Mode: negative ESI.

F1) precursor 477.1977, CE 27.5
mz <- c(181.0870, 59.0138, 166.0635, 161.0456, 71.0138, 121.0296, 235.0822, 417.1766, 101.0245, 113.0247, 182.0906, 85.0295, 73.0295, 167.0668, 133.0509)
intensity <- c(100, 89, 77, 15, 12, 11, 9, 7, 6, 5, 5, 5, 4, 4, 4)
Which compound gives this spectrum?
[M+CH3COO]- of C19H30O10; a weak lead is COc1cc(CCCO)ccc1OC(CO)COC1OC(CO)C(O)C(O)C1O or something close to it. (p = 0.53).
Assigned peaks: 59.0138 = C2H3O2- | 71.0138 = C3H3O2- | 73.0295 = C3H5O2- | 85.0295 = C4H5O2- | 101.0245 = C4H5O3- | 113.0247 = C5H5O3- | 121.0296 = C7H5O2- | 133.0509 = C5H9O4- | 161.0456 = C6H9O5- | 166.0635 = C9H10O3-• | 181.0870 = C10H13O3- | 235.0822 = C9H15O7- | 417.1766 = C19H29O10- (C2H4O2 lost)
Ranked candidates for C19H30O10 [M+CH3COO]-: COc1cc(CCCO)ccc1OC(CO)COC1OC(CO)C(O)C(O)C1O: 0.53 | none of these: 0.47

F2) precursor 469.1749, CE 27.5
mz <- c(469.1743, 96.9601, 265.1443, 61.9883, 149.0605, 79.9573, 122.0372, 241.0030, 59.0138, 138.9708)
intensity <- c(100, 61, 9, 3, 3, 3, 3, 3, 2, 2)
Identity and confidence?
Ion C19H33O11S-, likely [M-H]- of C19H34O11S; structure open. (p = 0.90).
Assigned peaks: 96.9601 = HO4S- | 149.0605 = C9H9O2- | 241.0030 = C6H9O8S- | 265.1443 = C15H21O4- | 469.1743 = precursor
Ranked candidates for C19H34O11S [M-H]-: CC(C=CC1C(C)C(O)C(O)CC1(C)C)OC1OC(CO)C(OS(=O)(=O)O)C(O)C1O: 0.10 | none of these: 0.90

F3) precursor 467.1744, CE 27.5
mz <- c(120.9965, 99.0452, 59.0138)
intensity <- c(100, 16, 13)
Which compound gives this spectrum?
Small ions: 99.0452 C5H7O2-, 59.0138 C2H3O2-. No confident formula. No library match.

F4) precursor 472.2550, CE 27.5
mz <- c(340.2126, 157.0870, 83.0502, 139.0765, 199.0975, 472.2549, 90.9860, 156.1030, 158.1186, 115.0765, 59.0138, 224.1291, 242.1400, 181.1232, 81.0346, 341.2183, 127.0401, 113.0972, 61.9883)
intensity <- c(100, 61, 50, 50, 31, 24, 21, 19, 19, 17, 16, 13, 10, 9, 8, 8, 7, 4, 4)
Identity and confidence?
Ion C23H38NO9-, likely [M-H]- of C23H39NO9; structure open. (p = 0.78).
Assigned peaks: 59.0138 = C2H3O2- | 81.0346 = C5H5O- | 83.0502 = C5H7O- | 113.0972 = C7H13O- | 115.0765 = C6H11O2- | 127.0401 = C6H7O3- | 139.0765 = C8H11O2- | 156.1030 = C8H14NO2- | 157.0870 = C8H13O3- | 158.1186 = C8H16NO2- | 181.1232 = C11H17O2- | 199.0975 = C10H15O4- | 224.1291 = C12H18NO3- | 242.1400 = C12H20NO4- | 472.2549 = precursor

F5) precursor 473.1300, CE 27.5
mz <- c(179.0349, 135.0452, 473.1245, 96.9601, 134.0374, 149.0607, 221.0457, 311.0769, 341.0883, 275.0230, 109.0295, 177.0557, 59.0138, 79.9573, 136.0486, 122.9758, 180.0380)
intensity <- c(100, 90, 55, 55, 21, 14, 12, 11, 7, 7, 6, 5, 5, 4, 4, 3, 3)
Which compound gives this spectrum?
Losses from the precursor: C6H10O5 to 311.0769. Small ions: 109.0295 C6H5O2-, 59.0138 C2H3O2-. No confident formula. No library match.

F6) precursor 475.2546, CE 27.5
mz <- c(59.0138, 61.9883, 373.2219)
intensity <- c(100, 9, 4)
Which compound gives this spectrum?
Best ion formula, uncertain: C23H39O10-. (p = 0.69).
Assigned peaks: 59.0138 = C2H3O2-

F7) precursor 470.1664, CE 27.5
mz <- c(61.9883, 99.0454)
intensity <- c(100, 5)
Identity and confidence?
Small ions: 99.0454 C5H7O2-. Tentative formulas, best first: C21H28NO11- (66% of fragment height). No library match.

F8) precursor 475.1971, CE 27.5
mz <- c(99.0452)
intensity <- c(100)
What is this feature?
Ion C25H31O9-, likely [M-H]- of C25H32O9; structure open. (p = 0.89).
Assigned peaks: 99.0452 = C5H7O2-
Ranked candidates for C25H32O9 [M-H]-: Gutolactone, CC(C)=CC(=O)OC1C(=O)OC2CC3C(C)=CC(=O)C(O)C3(C)C3C(O)C(O)C4(C)OCC23C14: 0.37 | CC(C)=CC(=O)OC1C(=O)OC2CC3C(C)=CC(=O)C(O)C3(C)C3C4(O)OCC23C1C(C)C4O: 0.08 | none of these: 0.55

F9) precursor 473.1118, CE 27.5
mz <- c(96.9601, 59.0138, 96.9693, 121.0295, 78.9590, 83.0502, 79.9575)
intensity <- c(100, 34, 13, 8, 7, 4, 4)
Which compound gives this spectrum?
Small ions: 121.0295 C7H5O2-, 59.0138 C2H3O2-. No confident formula. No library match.

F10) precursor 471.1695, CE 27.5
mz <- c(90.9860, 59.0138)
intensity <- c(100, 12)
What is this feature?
Tentative formulas, best first: C22H31O9S- (100% of fragment height). Top candidate: [M-H]- of C22H32O9S. Assuming C22H31O9S-: fragment formulas: 90.9860 C2H3O2S-, 59.0138 C2H3O2-. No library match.

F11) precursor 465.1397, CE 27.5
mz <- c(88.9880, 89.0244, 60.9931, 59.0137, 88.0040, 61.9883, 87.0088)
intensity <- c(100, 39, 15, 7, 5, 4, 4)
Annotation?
Small ions: 89.0244 C3H5O3-, 59.0137 C2H3O2-. Tentative formulas, best first: C16H26N4O10P- (86% of fragment height). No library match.

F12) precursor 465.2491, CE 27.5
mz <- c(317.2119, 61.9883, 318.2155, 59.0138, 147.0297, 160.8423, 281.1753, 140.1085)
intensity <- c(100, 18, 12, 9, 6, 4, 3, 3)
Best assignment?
Best ion formula, uncertain: C25H37O8-.

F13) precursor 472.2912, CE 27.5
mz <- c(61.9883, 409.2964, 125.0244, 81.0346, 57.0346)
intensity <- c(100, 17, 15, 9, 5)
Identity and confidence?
Tentative formulas, best first: C24H42NO8- (82% of fragment height). Assuming C24H42NO8-: assigned ions: 125.0244 C6H5O3-, 81.0346 C5H5O-, 57.0346 C3H5O-. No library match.

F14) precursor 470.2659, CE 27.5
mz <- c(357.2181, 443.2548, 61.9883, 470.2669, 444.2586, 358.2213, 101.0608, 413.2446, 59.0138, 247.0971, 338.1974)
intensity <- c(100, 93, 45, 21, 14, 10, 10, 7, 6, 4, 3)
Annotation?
Small ions: 101.0608 C5H9O2-, 59.0138 C2H3O2-. No confident formula. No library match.

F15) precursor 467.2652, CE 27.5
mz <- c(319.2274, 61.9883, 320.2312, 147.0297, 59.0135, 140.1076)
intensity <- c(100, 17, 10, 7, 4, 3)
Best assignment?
Best ion formula, uncertain: C25H39O8-.

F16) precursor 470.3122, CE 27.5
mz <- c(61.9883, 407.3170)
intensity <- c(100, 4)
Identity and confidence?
Best ion formula, uncertain: C25H44NO7-. (p = 0.82).

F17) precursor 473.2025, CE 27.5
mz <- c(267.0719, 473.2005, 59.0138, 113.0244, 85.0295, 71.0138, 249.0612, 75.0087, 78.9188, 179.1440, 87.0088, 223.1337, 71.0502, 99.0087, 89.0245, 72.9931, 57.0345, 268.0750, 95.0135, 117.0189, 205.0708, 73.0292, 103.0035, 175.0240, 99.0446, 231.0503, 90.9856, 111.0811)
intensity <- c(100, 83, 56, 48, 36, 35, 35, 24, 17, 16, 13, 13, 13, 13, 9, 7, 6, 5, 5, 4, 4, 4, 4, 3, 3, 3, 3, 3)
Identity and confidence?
Small ions: 113.0244 C5H5O3-, 99.0087 C4H3O3-, 89.0245 C3H5O3-, 87.0088 C3H3O3-, 85.0295 C4H5O2-, 75.0087 C2H3O3-, 72.9931 C2HO3-, 71.0502 C4H7O-, 71.0138 C3H3O2-, 59.0138 C2H3O2-, 57.0345 C3H5O-. No confident formula. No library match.

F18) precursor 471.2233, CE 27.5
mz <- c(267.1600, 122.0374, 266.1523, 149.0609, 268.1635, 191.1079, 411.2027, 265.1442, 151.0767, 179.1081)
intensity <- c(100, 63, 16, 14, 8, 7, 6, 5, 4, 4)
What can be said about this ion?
Best ion formula, uncertain: C23H35O10-. (p = 0.79).
Assigned peaks: 122.0374 = C7H6O2-• | 149.0609 = C9H9O2- | 191.1079 = C12H15O2- | 266.1523 = C15H22O4-• | 267.1600 = C15H23O4- | 411.2027 = C21H31O8- (C2H4O2 lost)

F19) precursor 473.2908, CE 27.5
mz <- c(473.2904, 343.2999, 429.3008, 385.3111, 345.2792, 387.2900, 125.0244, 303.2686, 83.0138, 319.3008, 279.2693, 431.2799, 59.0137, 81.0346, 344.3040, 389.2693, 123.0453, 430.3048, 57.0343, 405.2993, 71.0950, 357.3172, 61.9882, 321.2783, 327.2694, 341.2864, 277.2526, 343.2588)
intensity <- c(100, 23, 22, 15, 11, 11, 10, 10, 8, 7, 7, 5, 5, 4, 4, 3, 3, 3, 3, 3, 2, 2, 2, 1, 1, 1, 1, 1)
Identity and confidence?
Ion C28H41O6-, likely [M-H]- of C28H42O6; structure open.

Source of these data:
Source given for the study: Helianthus annuus
Mass spectrometer: Q Exactive
Dataset: Reference metabolome of Helianthus annuus, several tissues, redundant spectra removed
